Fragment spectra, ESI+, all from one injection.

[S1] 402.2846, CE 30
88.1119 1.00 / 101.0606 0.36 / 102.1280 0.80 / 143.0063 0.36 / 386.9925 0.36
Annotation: Tentative composition C21H40NO6+. A better scan would help confirm this. The spectrum may be mixed. Observed at 358 s.

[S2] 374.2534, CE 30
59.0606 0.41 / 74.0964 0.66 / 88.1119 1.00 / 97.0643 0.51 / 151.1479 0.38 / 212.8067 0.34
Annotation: Tentative composition C19H36NO6+. A better scan would help confirm this. The spectrum may be mixed. Observed at 358 s.

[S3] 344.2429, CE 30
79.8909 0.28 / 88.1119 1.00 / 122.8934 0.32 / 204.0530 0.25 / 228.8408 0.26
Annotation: Tentative composition C18H34NO5+. Some main peaks are unassigned, so the spectrum may be mixed. The spectrum may be mixed. Observed at 360 s.

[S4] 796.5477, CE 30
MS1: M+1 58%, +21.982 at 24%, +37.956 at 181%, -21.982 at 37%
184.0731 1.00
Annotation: A weak lead: PC 36:5;O, C44H78NO9P, [M+H]+. Observed at 358 s.

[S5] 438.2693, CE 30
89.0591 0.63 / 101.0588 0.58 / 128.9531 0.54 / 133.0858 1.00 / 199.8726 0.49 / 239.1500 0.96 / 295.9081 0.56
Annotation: Tentative composition C20H40NO9+. A better scan would help confirm this. The spectrum may be mixed. Observed at 358 s.

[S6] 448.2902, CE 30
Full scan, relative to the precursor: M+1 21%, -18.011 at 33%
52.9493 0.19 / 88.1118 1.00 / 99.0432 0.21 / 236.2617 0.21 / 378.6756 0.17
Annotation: By mass alone: 88.1118 C5H14N+. Candidate ion formulas, none certain: C22H42NO8+, score 0.15. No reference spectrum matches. Observed at 360 s.

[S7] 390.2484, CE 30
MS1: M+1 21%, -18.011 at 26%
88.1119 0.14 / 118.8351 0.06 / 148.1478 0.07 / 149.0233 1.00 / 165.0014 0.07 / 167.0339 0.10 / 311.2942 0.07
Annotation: Tentative composition C19H36NO7+. This ion alone may not settle the call. Observed at 357 s.

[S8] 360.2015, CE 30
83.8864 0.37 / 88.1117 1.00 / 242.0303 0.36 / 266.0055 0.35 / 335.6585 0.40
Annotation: Tentative composition C17H30NO7+. This ion alone may not settle the call. Some main peaks are unassigned, so the spectrum may be mixed. The spectrum may be mixed. Observed at 359 s.

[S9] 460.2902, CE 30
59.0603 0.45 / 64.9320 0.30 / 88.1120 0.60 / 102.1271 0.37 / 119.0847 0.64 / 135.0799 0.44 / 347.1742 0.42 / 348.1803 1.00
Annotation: Tentative composition C23H42NO8+. This spectrum alone may not be enough to confirm it. The spectrum may be mixed. Observed at 359 s.

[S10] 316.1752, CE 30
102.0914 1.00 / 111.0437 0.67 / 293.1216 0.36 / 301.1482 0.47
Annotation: Tentative composition C15H26NO6+. The spectrum may be mixed. Observed at 358 s.

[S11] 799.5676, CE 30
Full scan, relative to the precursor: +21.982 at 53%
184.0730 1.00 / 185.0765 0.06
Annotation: Likely the lipid PC 36:4;O (C44H80NO9P, [M+H]+). The selected precursor is its M+1 isotope peak. Observed at 357 s.

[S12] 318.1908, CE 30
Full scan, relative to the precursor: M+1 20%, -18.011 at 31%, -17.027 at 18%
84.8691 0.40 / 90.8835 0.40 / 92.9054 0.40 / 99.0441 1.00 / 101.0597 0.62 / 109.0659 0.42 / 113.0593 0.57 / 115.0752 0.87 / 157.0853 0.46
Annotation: Likely formula C15H24O6 ([M+NH4]+, ion C15H28NO6+). A better scan would help confirm this. Observed at 359 s.

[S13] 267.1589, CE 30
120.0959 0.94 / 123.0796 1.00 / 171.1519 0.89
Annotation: Tentative composition C15H23O4+. The spectrum may be mixed. Observed at 357 s.

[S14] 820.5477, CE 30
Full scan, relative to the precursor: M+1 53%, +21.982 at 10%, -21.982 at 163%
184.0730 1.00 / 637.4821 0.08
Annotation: Likely the lipid PC 38:7;O (C46H78NO9P, [M+H]+). Observed at 357 s.

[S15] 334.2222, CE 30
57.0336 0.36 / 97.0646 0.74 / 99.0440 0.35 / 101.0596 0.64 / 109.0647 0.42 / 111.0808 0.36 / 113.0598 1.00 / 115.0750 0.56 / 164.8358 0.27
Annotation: Likely formula C16H28O6 ([M+NH4]+, ion C16H32NO6+). The spectrum may be mixed. Observed at 360 s.

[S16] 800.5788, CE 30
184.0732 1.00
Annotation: Tentative composition C44H83NO9P+. Class: Glycerophospholipids. The spectrum may be mixed. Observed at 357 s.

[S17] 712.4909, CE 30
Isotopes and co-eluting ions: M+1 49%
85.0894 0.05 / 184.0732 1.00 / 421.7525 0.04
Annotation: Tentative composition C39H71NO8P+. Observed at 357 s.

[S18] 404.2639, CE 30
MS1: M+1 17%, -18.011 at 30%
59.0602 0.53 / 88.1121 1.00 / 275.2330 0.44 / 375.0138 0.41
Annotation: Tentative composition C20H38NO7+. A better scan would help confirm this. Some main peaks are unassigned, so the spectrum may be mixed. Observed at 359 s.

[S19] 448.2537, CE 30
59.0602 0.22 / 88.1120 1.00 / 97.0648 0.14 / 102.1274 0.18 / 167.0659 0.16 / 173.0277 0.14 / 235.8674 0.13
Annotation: Tentative composition C21H38NO9+. A better scan would help confirm this. The spectrum may be mixed. Observed at 358 s.

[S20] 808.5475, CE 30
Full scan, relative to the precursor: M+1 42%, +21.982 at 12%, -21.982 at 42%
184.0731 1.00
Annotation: Tentative composition C45H79NO9P+. Observed at 357 s.

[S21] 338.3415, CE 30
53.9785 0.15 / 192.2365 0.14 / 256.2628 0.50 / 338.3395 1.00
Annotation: Tentative composition C22H44NO+. The spectrum may be mixed. Observed at 360 s.

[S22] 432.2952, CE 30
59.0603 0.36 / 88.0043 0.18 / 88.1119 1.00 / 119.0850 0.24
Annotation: Tentative composition C22H42NO7+. A better scan would help confirm this. The spectrum may be mixed. Observed at 356 s.

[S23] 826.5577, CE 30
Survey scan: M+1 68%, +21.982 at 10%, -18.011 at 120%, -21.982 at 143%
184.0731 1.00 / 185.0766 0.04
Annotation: Tentative composition C45H81NO10P+. Class: Glycerophospholipids. Observed at 358 s.
Candidates for C45H80NO10P [M+H]+, with the chance of each: CCCCCCCCCCCCCCCCC(=O)OCC(COP(=O)([O-])OCC[N+](C)(C)C)OC(=O)CCCC=CCC1C=CC(=O)C1C=CC(O)CCCCC, p=0.13 | CCCCCCCCCCCCCCCCC(=O)OC(COC(=O)CCCC=CCC1C=CC(=O)C1C=CC(O)CCCCC)COP(=O)([O-])OCC[N+](C)(C)C, p=0.07 | something else, p=0.80

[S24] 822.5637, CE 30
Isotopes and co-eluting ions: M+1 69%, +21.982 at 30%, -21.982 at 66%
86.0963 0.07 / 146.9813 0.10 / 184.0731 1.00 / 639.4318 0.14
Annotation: Likely the lipid PC 38:6;O (C46H80NO9P, [M+H]+). Observed at 357 s.

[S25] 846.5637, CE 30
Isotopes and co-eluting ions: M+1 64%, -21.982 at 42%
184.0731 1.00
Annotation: Likely formula C48H80NO9P ([M+H]+, ion C48H81NO9P+). Class: Glycerophospholipids. Observed at 360 s.

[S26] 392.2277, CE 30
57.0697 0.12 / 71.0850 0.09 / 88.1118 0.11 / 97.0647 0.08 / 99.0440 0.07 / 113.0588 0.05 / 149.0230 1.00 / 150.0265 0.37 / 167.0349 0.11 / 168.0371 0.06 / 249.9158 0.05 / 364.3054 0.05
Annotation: Tentative composition C18H34NO8+. This ion alone may not settle the call. The spectrum may be mixed. Observed at 357 s.

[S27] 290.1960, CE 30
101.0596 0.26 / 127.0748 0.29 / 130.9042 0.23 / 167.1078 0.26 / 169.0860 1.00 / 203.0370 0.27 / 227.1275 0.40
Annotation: Likely formula C14H24O5 ([M+NH4]+, ion C14H28NO5+). Some main peaks are unassigned, so the spectrum may be mixed. The spectrum may be mixed. Observed at 359 s.

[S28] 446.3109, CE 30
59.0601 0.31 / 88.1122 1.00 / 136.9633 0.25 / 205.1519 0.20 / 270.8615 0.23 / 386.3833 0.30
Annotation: By mass alone: 88.1122 C5H14N+, 59.0601 C2H7N2+. No confident formula. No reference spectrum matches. The spectrum may be mixed. Observed at 358 s.

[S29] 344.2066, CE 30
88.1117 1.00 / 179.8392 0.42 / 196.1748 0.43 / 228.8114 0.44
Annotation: Tentative composition C17H30NO6+. This ion alone may not settle the call. The spectrum may be mixed. Observed at 358 s.

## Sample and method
Species: Caenorhabditis elegans
MS platform: Thermo Orbitrap ID-X Tribrid
Study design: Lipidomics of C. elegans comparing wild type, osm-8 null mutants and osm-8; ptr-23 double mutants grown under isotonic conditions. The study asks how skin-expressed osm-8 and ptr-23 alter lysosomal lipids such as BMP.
Time: day 1 adult
Medium: NGM plates with OP50, 51 mM NaCl
Material: whole worms (day 1 adults)
Method: positive mode lipidomics, C18
Genotype: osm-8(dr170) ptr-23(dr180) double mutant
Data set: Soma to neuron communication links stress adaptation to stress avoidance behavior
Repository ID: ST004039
